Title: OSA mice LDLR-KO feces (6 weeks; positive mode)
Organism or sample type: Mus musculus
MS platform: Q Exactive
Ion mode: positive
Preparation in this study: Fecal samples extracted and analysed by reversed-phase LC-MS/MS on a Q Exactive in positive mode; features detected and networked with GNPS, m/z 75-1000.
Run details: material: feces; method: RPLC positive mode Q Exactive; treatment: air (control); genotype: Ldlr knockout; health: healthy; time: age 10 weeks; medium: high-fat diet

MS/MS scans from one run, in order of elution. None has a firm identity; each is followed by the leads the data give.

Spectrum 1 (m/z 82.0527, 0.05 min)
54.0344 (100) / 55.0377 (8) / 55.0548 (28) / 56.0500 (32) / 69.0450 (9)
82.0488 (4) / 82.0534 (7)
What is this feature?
Low-mass fragments fit 69.0450 C3H5N2+, 54.0344 C3H4N+. Formula: undetermined. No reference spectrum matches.

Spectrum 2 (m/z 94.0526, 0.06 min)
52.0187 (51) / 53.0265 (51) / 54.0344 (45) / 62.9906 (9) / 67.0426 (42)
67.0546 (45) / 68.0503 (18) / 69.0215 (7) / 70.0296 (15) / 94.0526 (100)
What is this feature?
Losses from the precursor: HCN to 67.0426. Low-mass fragments fit 54.0344 C3H4N+, 52.0187 C3H2N+. Formula: undetermined. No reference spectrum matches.

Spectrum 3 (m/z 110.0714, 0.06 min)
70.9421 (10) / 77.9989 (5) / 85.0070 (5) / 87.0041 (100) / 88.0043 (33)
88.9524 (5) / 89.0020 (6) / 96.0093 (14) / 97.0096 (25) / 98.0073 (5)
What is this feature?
Composition C5H8N3+; not identified further. This scan alone may not settle the call. Much of the strong signal is not assigned to this ion.

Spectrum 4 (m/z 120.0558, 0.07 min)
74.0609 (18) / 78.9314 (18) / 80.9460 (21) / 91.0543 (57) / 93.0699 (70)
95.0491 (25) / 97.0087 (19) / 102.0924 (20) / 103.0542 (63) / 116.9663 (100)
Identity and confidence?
Composition C6H6N3+; not identified further. This scan alone may not settle the call. Much of the strong signal is not assigned to this ion.

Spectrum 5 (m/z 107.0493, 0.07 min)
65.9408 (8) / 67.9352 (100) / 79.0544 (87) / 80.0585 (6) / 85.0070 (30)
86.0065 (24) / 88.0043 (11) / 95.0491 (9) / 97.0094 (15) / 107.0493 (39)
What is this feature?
Losses from the precursor: CO to 79.0544. Composition C7H7O+; not identified further. Much of the strong signal is not assigned to this ion.

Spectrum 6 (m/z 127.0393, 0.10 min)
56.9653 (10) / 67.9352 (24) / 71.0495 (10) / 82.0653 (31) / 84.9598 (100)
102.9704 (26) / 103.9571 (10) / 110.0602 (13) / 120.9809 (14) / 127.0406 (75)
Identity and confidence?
Formula: undetermined. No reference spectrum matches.

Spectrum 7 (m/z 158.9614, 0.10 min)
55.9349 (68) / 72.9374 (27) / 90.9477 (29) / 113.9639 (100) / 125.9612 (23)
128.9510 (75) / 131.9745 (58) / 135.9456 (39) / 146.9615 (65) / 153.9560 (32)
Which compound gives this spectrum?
Reads as inorganic or metal-containing ion.

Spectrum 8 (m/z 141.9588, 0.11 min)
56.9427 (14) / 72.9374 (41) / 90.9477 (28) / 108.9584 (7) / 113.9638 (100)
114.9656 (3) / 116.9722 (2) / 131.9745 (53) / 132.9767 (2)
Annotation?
Reads as inorganic or metal-containing ion.

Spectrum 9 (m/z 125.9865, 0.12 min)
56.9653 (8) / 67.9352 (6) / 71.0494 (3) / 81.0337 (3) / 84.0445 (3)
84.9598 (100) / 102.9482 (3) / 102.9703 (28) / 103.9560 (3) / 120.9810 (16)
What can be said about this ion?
Reads as calcium adduct ion (CaC3H4NO2+).

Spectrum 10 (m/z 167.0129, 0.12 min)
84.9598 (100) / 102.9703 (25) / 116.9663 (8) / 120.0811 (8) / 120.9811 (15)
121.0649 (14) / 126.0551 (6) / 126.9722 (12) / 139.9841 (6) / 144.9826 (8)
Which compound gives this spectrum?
Reads as calcium adduct ion (CaC5H7N2O2+).

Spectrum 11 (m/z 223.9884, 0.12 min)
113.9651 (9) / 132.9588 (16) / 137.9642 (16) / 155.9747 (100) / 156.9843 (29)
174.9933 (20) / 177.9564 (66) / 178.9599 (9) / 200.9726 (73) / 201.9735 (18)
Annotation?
Reads as inorganic or metal-containing ion.

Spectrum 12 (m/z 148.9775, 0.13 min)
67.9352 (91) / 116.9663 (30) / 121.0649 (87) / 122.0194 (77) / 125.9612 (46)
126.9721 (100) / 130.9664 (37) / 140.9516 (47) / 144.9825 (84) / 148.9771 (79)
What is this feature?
Reads as inorganic or metal-containing ion.

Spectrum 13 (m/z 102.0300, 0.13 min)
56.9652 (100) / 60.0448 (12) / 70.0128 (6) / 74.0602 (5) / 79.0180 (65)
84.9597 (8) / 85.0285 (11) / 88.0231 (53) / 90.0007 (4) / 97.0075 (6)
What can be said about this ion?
Low-mass fragments fit 85.0285 C4H5O2+. Formula: undetermined. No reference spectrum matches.

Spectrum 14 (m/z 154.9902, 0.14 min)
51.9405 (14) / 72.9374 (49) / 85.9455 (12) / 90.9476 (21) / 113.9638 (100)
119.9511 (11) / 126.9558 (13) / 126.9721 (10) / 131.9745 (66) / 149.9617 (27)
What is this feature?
Reads as inorganic or metal-containing ion.

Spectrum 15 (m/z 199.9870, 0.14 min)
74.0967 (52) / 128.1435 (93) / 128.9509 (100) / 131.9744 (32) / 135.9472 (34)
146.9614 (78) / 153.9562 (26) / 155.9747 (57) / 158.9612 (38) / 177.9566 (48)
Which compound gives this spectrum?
Reads as inorganic or metal-containing ion.

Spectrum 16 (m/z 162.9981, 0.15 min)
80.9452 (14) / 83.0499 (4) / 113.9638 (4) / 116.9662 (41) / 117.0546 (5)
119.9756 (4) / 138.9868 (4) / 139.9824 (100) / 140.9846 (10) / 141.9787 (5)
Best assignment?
Reads as inorganic or metal-containing ion.

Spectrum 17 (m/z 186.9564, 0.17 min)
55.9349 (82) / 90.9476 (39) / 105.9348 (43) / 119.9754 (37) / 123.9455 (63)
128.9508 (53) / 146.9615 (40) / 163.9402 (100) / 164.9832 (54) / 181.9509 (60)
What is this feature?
Reads as inorganic or metal-containing ion.

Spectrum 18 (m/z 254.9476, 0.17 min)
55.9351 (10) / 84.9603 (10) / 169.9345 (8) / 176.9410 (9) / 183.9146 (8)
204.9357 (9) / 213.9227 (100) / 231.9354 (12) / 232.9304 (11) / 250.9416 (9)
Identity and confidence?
Reads as inorganic or metal-containing ion.

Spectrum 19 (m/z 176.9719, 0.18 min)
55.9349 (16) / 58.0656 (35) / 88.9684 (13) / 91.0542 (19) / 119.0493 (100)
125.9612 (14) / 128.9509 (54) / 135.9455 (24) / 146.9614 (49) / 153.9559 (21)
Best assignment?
Reads as inorganic or metal-containing ion.

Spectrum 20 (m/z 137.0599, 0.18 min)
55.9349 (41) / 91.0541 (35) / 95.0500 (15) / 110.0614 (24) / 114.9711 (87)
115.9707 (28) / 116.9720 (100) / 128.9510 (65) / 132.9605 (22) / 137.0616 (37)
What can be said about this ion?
Losses from the precursor: C2H2O to 95.0500, CH2O2 to 91.0541. Best ion formula, uncertain: C8H9O2+. The call may need more than this one scan. Much of the strong signal is not assigned to this ion.

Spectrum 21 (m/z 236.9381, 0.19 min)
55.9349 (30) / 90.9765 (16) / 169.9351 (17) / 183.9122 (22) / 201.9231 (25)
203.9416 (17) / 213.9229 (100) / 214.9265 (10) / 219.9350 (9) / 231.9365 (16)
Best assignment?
Reads as inorganic or metal-containing ion.

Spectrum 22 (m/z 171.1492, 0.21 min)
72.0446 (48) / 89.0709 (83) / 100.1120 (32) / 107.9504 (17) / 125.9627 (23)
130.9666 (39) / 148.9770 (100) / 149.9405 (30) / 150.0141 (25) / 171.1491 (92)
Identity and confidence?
Composition C9H19N2O+; not identified further.

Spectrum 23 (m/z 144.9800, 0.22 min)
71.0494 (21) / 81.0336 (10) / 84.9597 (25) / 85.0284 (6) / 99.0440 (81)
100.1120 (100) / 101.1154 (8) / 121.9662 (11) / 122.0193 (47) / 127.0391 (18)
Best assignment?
Reads as inorganic or metal-containing ion. This scan alone may not settle the call.

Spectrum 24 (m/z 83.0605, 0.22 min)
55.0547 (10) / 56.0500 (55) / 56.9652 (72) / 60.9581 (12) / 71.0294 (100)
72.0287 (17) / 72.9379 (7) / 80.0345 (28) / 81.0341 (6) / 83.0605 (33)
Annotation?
Losses from the precursor: HCN to 56.0500. Composition C4H7N2+; not identified further. This scan alone may not settle the call. Much of the strong signal is not assigned to this ion.

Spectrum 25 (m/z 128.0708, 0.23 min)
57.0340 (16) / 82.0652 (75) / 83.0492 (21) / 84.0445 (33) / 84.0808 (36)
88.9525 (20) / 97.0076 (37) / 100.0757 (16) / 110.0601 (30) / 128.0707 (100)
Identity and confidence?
Losses from the precursor: H2O to 110.0601, CO2 to 84.0808, CH3NO to 83.0492, CH2O2 to 82.0652. Ion C6H10NO2+, likely [M+H]+ of C6H9NO2; structure open.
Chance of each structure for C6H11NO3 [M+H-H2O]+: Allysine, NC(CCCC=O)C(=O)O 10%; 5-oxo-norleucine, CC(=O)CCC(N)C(=O)O 5%; none of these 85%

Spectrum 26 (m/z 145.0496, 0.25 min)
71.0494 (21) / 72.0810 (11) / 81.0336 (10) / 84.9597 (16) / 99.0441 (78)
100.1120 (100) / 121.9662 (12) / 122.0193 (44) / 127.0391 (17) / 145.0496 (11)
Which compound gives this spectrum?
Losses from the precursor: H2O to 127.0391, CH2O2 to 99.0441, C2H2O3 to 71.0494. Composition C6H9O4+; not identified further. Much of the strong signal is not assigned to this ion.

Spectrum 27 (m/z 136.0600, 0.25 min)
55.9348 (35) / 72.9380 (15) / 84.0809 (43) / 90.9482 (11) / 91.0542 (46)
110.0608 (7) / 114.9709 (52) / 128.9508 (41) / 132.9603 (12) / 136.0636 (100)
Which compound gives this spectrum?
Formula: undetermined. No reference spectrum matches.

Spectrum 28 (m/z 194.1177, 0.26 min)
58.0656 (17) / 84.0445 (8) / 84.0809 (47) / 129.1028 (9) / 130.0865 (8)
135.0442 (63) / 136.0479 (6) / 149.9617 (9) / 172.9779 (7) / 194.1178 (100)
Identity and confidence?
Losses from the precursor: C3H9N to 135.0442. Ion C11H16NO2+, likely [M+H]+ of C11H15NO2; structure open.

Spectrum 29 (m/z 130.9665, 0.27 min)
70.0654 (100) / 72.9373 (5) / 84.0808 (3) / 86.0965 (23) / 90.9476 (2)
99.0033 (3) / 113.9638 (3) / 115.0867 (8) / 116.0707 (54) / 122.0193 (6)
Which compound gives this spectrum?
Formula: undetermined. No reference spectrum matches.

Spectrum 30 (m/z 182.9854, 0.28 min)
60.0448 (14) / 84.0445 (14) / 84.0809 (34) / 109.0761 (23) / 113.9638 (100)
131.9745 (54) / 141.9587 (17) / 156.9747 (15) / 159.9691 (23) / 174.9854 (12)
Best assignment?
Reads as inorganic or metal-containing ion. This scan alone may not settle the call.

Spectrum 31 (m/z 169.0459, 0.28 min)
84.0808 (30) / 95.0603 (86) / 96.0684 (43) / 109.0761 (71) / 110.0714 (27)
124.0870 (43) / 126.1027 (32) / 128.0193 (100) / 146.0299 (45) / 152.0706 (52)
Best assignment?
Formula: undetermined. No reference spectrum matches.

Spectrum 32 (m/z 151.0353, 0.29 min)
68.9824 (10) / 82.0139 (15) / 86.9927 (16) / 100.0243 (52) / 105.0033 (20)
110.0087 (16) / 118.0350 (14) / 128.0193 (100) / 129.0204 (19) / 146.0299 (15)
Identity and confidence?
Reads as magnesium adduct ion (MgC5H7N2O2+).

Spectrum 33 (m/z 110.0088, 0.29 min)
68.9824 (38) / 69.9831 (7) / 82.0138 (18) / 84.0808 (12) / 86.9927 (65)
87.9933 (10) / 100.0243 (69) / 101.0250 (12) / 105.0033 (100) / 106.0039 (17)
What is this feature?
Reads as magnesium adduct ion (MgC3H4NO2+).

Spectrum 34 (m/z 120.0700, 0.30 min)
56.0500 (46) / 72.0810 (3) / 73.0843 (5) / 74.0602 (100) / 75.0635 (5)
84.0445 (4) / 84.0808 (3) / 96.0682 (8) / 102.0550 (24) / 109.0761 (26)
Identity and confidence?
Formula: undetermined. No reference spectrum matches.
